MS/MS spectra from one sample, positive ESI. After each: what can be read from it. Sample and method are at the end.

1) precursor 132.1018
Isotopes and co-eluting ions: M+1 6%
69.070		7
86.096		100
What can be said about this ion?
C6H14NO2+; most likely C6H13NO2 as [M+H]+. No structure assigned. Likely class: Carboxylic acids and derivatives. RT 11.0 min. Energy setting: 40.
Peak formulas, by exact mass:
86.096 = C5H12N+
69.070 = C5H9+
Structure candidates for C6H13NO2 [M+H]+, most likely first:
Leucine, CC(C)CC(N)C(=O)O (0.34)
Isoleucine, CCC(C)C(N)C(=O)O (0.08)
Norleucine, CCCCC(N)C(=O)O (0.04)
none of these (0.54)

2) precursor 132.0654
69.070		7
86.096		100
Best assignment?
The ion is C5H10NO3+. This scan alone may not settle the call. Some main peaks are unassigned, so the spectrum may be mixed. The spectrum may be mixed. RT 10.6 min. Energy setting: 40.

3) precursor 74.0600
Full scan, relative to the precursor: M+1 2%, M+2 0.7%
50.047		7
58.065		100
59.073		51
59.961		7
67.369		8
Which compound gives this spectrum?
The ion is C3H8NO+. RT 10.8 min. Energy setting: 40.

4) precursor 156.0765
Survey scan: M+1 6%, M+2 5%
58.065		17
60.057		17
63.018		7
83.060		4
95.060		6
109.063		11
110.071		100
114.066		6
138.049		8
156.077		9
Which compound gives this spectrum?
[M+H]+ of C6H9N3O2, probably histidine, NC(Cc1c[nH]cn1)C(=O)O. Likely class: Carboxylic acids and derivatives. RT 10.6 min. Energy setting: 40.
Peak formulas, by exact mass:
156.077 = C6H10N3O2+ (precursor)
114.066 = C4H8N3O+
110.071 = C5H8N3+ histidine immonium
109.063 = C5H7N3+•
95.060 = C5H7N2+
83.060 = C4H7N2+ (*Cc1c[nH]cn1)
58.065 = C3H8N+
Structure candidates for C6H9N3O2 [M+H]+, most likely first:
histidine, NC(Cc1c[nH]cn1)C(=O)O (0.82)
none of these (0.18)

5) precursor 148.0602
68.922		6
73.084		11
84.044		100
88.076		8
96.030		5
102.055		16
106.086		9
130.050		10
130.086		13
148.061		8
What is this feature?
Likely glutamic acid, NC(CCC(=O)O)C(=O)O or a close isomer (C5H9NO4, [M+H]+). Likely class: Carboxylic acids and derivatives. The spectrum may be mixed. RT 11.1 min. Energy setting: 40.
Peak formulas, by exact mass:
148.061 = C5H10NO4+ (precursor)
130.050 = C5H8NO3+
102.055 = C4H8NO2+
96.030 = CH6NO4+
84.044 = C4H6NO+
Structure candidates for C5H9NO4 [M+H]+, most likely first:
glutamic acid, NC(CCC(=O)O)C(=O)O (0.45)
none of these (0.55)

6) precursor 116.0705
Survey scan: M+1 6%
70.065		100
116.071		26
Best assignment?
Proline, O=C(O)C1CCCN1; C5H9NO2, [M+H]+. No standard was run. Likely class: Carboxylic acids and derivatives. This scan alone may not settle the call. RT 10.5 min. Energy setting: 40.
Peak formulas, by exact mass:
116.071 = C5H10NO2+ (precursor)
70.065 = C4H8N+ pyrrolinium (proline/pyrrolidine immonium)
Structure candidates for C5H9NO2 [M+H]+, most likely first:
Proline, O=C(O)C1CCCN1 (0.90)
none of these (0.10)

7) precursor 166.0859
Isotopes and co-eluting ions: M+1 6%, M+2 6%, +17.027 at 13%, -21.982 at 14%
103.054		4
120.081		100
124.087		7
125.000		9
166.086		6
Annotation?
C9H12NO2+; most likely C9H11NO2 as [M+H]+. No structure assigned. This scan alone may not settle the call. RT 10.7 min. Energy setting: 40.
Peak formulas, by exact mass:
166.086 = C9H12NO2+ (precursor)
120.081 = C8H10N+
103.054 = C8H7+
Structure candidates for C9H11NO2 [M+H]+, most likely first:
Phenylalanine, NC(Cc1ccccc1)C(=O)O (0.37)
none of these (0.63)

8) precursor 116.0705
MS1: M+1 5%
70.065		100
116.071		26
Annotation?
Proline, O=C(O)C1CCCN1; C5H9NO2, [M+H]+. No standard was run. Likely class: Carboxylic acids and derivatives. This scan alone may not settle the call. RT 10.9 min. Energy setting: 40.
Peak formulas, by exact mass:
116.071 = C5H10NO2+ (precursor)
70.065 = C4H8N+ pyrrolinium (proline/pyrrolidine immonium)
Structure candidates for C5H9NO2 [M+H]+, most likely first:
Proline, O=C(O)C1CCCN1 (0.90)
none of these (0.10)

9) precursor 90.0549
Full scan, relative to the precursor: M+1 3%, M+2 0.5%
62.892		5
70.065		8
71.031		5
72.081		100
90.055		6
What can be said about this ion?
The ion is C3H8NO2+. Some main peaks are unassigned, so the spectrum may be mixed. RT 11.0 min. Energy setting: 40.

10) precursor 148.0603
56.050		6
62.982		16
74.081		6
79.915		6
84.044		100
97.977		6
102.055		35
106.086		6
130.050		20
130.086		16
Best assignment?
Likely glutamic acid, NC(CCC(=O)O)C(=O)O or a close isomer (C5H9NO4, [M+H]+). Likely class: Carboxylic acids and derivatives. The spectrum may be mixed. RT 10.5 min. Energy setting: 40.
Peak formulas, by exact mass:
130.050 = C5H8NO3+
102.055 = C4H8NO2+
84.044 = C4H6NO+
56.050 = C3H6N+
Structure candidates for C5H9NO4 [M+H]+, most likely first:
glutamic acid, NC(CCC(=O)O)C(=O)O (0.45)
none of these (0.55)

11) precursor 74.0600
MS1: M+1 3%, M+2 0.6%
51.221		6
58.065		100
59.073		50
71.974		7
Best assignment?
The ion is C3H8NO+. RT 10.6 min. Energy setting: 40.

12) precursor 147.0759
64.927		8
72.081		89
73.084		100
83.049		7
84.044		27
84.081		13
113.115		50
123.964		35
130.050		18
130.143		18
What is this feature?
The ion is C5H11N2O3+. Some main peaks are unassigned, so the spectrum may be mixed. The spectrum may be mixed. RT 10.7 min. Energy setting: 40.

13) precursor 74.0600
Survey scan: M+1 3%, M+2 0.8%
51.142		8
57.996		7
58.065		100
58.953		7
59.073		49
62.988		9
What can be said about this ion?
The ion is C3H8NO+. RT 11.0 min. Energy setting: 40.

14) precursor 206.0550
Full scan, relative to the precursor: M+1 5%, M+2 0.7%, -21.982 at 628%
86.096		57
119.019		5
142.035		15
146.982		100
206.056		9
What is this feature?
[M+Na]+ of C5H14NO4P, probably Phosphocholine, C[N+](C)(C)CCOP(=O)([O-])O. Likely class: Organic phosphoric acids and derivatives. RT 10.9 min. Energy setting: 40.
Peak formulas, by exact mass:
206.056 = C5H14NNaO4P+ (precursor)
146.982 = C2H5NaO4P+
86.096 = C5H12N+
Structure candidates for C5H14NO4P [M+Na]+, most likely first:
Phosphocholine, C[N+](C)(C)CCOP(=O)([O-])O (0.88)
none of these (0.12)

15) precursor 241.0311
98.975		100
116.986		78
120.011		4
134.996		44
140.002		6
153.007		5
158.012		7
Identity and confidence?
The ion is C6H13N2O4S2+. This scan alone may not settle the call. Some main peaks are unassigned, so the spectrum may be mixed. The spectrum may be mixed. RT 10.7 min. Energy setting: 40.

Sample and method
Source: Mus musculus
Instrument: Thermo Q Exactive Orbitrap
Study design: Tests whether myeloid arginase-1 activity drives arginine depletion in the pancreatic tumor microenvironment. Orthotopic pancreatic tumors were grown in myeloid Arg1 knockout mice versus floxed controls, or in mice given the arginase inhibitor CB-1158 versus vehicle. Amino acids in tumor interstitial fluid were measured.
Material: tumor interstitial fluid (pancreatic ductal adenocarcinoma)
Genotype: myeloid Arg1 knockout (LysM-Cre; Arg1fl/fl)
Run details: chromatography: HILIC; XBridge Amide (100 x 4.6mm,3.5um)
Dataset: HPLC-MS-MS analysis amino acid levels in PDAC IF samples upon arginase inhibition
